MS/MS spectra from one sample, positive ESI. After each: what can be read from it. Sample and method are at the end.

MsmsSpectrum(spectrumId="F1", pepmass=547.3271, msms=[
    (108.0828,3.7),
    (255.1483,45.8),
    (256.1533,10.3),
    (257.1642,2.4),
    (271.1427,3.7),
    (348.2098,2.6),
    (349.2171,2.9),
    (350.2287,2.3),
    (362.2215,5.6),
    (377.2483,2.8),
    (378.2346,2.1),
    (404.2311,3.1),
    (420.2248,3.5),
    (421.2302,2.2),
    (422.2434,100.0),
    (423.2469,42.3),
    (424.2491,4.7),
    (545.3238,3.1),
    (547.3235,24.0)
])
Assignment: C32H43N4O4+; most likely C32H42N4O4 as [M+H]+. No structure assigned. Class: Tetrapyrroles and derivatives. Retention 6.9 min.

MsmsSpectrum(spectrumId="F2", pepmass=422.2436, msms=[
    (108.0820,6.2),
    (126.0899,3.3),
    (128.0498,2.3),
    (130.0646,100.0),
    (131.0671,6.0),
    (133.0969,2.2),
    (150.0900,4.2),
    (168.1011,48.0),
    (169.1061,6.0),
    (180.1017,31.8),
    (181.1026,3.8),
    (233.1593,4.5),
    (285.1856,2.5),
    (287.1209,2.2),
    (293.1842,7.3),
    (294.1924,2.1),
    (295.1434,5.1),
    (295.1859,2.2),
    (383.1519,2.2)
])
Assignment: C25H32N3O3+; most likely C25H31N3O3 as [M+H]+. No structure assigned. Retention 7.0 min.

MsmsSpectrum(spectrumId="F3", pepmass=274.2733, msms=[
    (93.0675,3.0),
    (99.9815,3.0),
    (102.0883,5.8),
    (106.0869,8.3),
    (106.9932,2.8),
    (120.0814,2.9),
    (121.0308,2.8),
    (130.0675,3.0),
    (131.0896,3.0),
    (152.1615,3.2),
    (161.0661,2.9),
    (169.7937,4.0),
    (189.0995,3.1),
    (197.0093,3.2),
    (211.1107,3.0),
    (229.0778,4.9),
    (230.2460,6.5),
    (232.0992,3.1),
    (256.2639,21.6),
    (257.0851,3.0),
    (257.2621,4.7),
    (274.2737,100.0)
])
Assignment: Composition C16H36NO2+; not identified further. Retention 7.1 min.

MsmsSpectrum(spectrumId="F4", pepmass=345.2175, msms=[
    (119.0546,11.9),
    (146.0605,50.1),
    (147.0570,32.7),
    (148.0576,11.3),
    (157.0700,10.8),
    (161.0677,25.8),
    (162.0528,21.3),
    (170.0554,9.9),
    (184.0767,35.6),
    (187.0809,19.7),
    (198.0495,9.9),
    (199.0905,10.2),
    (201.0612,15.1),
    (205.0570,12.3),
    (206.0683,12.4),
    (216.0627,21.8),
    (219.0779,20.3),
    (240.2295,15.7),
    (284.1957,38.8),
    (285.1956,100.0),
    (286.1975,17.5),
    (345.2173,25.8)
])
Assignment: Mass differences fit C2H4O2 to 285.1956. Formula: undetermined. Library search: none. Retention 7.2 min.

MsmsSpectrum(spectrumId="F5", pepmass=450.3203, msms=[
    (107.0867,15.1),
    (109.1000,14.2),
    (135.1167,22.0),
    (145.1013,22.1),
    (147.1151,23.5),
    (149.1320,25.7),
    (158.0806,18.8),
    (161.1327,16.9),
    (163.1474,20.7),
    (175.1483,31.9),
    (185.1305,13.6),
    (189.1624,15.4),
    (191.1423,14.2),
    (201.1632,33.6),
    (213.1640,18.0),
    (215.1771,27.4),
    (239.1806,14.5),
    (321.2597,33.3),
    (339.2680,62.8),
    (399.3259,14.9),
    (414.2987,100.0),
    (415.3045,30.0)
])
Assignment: Mass differences fit 2 H2O to 414.2987. [M+H]+ of C26H43NO5, probably Glycoursodeoxycholic acid, CC(CCC(=O)NCC(=O)O)C1CCC2C3C(O)CC4CC(O)CCC4(C)C3CCC12C. Class: Steroids and steroid derivatives. Retention 7.3 min.
Candidates for C26H43NO5 [M+H]+, with the chance of each: Glycoursodeoxycholic acid, CC(CCC(=O)NCC(=O)O)C1CCC2C3C(O)CC4CC(O)CCC4(C)C3CCC12C, p=81% | glycodeoxycholic acid, CC(CCC(=O)NCC(=O)O)C1CCC2C3CCC4CC(O)CCC4(C)C3CC(O)C12C, p=3% | none of these, p=16%

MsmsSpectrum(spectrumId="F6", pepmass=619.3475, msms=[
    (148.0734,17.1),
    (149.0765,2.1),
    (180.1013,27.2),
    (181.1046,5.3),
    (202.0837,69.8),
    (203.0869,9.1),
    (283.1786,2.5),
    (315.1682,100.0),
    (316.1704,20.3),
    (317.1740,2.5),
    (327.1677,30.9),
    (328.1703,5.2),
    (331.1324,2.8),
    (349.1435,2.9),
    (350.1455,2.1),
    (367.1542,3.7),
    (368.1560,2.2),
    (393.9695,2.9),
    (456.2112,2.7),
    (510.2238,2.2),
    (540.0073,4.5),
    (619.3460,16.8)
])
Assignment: [M+Na]+ of C33H48N4O6, probably Stercobilinogen, CCC1C(=O)NC(Cc2[nH]c(Cc3[nH]c(CC4NC(=O)C(C)C4CC)c(C)c3CCC(=O)O)c(CCC(=O)O)c2C)C1C. Class: Tetrapyrroles and derivatives. Retention 7.4 min.
Candidates for C33H48N4O6 [M+Na]+, with the chance of each: Stercobilinogen, CCC1C(=O)NC(Cc2[nH]c(Cc3[nH]c(CC4NC(=O)C(C)C4CC)c(C)c3CCC(=O)O)c(CCC(=O)O)c2C)C1C, p=72% | none of these, p=28%

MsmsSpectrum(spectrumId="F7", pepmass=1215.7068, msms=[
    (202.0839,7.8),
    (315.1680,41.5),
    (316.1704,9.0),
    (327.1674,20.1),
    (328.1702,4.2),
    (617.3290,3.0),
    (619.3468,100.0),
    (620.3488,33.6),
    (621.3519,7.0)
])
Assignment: Tentative composition C66H96N8NaO12+. Much of the strong signal is not assigned to this ion. Retention 7.5 min.

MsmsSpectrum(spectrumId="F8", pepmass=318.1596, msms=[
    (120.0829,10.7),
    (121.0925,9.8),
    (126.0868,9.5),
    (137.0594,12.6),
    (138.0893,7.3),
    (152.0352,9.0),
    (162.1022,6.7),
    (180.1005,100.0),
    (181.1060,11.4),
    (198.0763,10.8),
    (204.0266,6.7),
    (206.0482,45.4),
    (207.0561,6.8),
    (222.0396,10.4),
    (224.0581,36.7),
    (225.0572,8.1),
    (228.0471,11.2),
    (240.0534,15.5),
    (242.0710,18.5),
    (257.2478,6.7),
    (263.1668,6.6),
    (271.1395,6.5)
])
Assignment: Formula: undetermined. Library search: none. Retention 7.5 min.

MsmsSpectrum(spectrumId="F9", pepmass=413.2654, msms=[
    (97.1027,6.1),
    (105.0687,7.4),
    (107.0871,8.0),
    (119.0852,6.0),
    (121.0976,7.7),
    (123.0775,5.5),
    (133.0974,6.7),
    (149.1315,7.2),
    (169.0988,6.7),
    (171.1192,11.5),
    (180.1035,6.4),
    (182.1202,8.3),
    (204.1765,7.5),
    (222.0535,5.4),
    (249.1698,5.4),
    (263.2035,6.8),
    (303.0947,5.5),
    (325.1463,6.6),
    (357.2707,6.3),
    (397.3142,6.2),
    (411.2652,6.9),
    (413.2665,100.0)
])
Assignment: Tentative composition C24H38NaO4+. Retention 7.5 min.

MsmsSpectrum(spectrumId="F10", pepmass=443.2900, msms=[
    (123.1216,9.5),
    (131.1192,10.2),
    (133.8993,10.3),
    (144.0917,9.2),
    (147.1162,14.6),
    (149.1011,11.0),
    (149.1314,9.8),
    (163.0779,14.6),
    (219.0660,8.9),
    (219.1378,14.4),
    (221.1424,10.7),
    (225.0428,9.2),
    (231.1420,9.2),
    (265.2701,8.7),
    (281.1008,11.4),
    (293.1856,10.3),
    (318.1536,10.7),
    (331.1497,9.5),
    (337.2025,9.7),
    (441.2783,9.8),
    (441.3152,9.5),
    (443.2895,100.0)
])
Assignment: [M+H]+ of C26H38N2O4; best candidate, uncertain: alnespirone, CCCN(CCCCN1C(=O)CC2(CCCC2)CC1=O)C1COc2cccc(OC)c2C1. Retention 7.6 min.

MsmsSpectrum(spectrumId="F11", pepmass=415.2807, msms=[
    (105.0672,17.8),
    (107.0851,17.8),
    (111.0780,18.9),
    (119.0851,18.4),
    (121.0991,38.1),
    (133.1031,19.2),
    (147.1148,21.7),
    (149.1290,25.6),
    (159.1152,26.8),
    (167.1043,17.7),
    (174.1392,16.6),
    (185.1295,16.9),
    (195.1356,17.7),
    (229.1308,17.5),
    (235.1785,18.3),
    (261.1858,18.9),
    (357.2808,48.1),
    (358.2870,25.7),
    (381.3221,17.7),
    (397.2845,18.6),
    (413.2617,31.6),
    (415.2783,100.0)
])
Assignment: Composition C24H40NaO4+; not identified further. Retention 7.7 min.

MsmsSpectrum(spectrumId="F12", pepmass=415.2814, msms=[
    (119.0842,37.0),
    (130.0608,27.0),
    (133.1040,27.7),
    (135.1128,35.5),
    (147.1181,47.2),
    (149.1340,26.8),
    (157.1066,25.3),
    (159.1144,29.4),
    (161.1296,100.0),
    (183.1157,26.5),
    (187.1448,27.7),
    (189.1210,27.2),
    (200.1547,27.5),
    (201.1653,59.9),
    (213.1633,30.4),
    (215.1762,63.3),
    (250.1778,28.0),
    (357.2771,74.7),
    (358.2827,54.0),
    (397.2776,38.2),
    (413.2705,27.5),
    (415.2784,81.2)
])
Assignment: Tentatively Hyodeoxycholic acid, CC(CCC(=O)O)C1CCC2C3CC(O)C4CC(O)CCC4(C)C3CCC12C or a related isomer (C24H40O4, [M+Na]+). Retention 7.7 min.

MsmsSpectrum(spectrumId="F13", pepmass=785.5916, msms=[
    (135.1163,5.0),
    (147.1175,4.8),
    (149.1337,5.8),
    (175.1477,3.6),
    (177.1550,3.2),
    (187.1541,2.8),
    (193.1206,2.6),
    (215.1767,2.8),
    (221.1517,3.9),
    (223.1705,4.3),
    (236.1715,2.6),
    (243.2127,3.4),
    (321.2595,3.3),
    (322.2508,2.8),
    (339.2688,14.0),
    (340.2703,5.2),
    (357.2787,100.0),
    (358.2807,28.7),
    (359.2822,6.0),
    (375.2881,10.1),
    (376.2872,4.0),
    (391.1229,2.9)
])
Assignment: Composition C48H81O8+; not identified further. Class: Steroids and steroid derivatives. A better scan would help confirm this. Retention 7.7 min.

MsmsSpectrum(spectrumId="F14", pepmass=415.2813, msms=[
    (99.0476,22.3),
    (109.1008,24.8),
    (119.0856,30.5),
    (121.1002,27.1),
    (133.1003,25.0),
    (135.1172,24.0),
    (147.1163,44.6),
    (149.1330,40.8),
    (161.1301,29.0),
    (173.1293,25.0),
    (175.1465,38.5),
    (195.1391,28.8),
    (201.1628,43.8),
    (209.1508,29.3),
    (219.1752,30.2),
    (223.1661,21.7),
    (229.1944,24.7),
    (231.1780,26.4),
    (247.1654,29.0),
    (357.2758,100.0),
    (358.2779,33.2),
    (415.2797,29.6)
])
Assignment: Tentatively Deoxycholic acid, CC(CCC(=O)O)C1CCC2C3CCC4CC(O)CCC4(C)C3CC(O)C12C or a related isomer (C24H40O4, [M+Na]+). Class: Steroids and steroid derivatives. Retention 7.8 min.
Candidates for C24H40O4 [M+Na]+, with the chance of each: Deoxycholic acid, CC(CCC(=O)O)C1CCC2C3CCC4CC(O)CCC4(C)C3CC(O)C12C, p=7% | Hyodeoxycholic acid, CC(CCC(=O)O)C1CCC2C3CC(O)C4CC(O)CCC4(C)C3CCC12C, p=4% | CC(CCC(=O)O)C1CCC2C1C(C)CC1C2C(O)CC2CC(O)CCC21C, p=4% | ChenoDeoxyCholic acid, CC(CCC(=O)O)C1CCC2C3C(O)CC4CC(O)CCC4(C)C3CCC12C, p=4% | none of these, p=81%

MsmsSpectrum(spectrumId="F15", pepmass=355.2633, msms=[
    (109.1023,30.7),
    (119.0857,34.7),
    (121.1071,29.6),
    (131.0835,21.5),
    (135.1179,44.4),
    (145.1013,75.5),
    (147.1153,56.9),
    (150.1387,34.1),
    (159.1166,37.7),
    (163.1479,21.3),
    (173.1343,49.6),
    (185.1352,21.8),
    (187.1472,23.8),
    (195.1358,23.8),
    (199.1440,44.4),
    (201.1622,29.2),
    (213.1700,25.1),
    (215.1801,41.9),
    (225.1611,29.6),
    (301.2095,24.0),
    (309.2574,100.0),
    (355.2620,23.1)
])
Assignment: Mass differences fit CH2O2 to 309.2574. Composition C24H35O2+; not identified further. May be an in-source fragment. Retention 7.8 min.

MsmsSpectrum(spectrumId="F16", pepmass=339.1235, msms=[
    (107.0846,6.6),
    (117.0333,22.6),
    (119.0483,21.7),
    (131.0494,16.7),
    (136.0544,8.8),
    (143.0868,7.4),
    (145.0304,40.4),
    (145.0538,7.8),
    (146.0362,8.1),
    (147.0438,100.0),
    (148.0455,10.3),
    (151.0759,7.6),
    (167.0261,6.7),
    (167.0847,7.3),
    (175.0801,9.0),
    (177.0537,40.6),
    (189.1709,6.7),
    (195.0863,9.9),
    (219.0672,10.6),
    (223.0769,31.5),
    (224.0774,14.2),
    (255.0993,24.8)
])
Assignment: Tentatively Demethoxycurcumin, COc1cc(C=CC(=O)CC(=O)C=Cc2ccc(O)cc2)ccc1O or a related isomer (C20H18O5, [M+H]+). Retention 7.9 min.
Candidates for C20H18O5 [M+H]+, with the chance of each: Demethoxycurcumin, COc1cc(C=CC(=O)CC(=O)C=Cc2ccc(O)cc2)ccc1O, p=30% | COc1cccc(C=CC(=O)CC(=O)C=Cc2ccc(O)cc2)c1O, p=4% | COc1ccc(C=CC(=O)CC(=O)C=Cc2ccc(O)cc2)cc1O, p=4% | COc1ccc(O)c(C=CC(=O)CC(=O)C=Cc2ccc(O)cc2)c1, p=4% | none of these, p=58%

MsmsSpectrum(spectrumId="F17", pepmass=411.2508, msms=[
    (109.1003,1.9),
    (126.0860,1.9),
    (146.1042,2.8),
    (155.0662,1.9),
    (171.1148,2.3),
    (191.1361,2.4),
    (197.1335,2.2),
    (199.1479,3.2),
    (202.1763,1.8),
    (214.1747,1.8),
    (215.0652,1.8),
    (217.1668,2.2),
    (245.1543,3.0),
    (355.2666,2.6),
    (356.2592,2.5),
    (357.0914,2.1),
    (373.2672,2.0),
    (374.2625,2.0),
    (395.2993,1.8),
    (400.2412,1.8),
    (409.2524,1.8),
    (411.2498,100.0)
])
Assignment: Tentative composition C24H36NaO4+. A better scan would help confirm this. Retention 7.9 min.

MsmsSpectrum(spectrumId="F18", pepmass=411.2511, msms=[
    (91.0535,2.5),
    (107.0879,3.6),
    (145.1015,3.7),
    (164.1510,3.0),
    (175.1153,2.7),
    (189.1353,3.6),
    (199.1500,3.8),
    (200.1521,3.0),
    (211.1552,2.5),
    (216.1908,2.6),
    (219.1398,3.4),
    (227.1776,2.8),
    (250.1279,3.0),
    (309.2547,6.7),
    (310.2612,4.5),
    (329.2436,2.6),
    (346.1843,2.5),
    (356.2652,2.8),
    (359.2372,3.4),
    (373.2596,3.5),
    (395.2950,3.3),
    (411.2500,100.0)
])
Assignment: Tentative composition C24H36NaO4+. A better scan would help confirm this. Retention 8.0 min.

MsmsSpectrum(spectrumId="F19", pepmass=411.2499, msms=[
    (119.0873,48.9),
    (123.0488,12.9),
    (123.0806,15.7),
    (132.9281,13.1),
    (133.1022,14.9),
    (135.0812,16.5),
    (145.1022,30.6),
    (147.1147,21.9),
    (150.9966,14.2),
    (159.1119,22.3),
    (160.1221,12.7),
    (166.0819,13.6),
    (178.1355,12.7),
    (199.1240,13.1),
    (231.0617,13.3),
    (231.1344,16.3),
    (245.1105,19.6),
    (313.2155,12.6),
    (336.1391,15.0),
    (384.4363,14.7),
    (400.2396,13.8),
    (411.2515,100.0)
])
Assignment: Tentative composition C24H36NaO4+. Much of the strong signal is not assigned to this ion. Retention 8.0 min.

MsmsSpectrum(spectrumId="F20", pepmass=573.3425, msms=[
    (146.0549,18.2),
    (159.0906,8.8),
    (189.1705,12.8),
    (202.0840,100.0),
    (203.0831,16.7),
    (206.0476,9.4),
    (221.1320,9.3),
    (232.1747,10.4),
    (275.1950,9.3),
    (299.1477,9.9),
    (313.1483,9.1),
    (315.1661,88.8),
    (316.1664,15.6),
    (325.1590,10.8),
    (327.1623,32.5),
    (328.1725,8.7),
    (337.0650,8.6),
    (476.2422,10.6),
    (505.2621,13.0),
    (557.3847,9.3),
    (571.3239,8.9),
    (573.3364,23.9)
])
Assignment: By mass alone: 159.0906 C10H11N2+. Formula: undetermined. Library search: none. Retention 8.2 min.

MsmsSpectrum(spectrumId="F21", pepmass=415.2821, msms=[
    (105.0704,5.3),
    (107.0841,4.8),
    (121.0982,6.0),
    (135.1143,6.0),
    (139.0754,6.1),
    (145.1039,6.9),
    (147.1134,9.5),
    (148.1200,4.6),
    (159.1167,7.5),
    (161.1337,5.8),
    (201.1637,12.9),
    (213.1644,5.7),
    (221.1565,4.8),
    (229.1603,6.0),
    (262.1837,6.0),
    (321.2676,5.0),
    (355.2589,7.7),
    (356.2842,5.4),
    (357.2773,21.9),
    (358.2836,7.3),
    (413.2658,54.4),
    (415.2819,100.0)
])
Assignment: Tentative composition C24H40NaO4+. Retention 8.4 min.

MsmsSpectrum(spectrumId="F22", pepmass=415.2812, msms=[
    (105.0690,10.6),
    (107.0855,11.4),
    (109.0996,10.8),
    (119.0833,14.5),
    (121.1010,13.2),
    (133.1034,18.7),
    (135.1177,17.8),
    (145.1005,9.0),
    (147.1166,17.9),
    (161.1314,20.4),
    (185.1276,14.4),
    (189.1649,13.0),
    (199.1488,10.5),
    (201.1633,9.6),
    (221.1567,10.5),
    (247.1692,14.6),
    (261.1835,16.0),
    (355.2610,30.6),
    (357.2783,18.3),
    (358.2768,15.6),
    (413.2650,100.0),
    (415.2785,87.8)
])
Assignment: Mass differences fit C2H4O2 to 355.2610. Composition C24H40NaO4+; not identified further. A better scan would help confirm this. Retention 8.4 min.

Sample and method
Listed for the study as a whole: Homo sapiens, Rattus norvegicus
Instrument: maXis
Preparation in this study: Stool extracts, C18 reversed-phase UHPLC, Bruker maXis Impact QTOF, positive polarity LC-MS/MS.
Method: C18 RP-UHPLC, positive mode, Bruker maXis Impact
Material: stool
Study: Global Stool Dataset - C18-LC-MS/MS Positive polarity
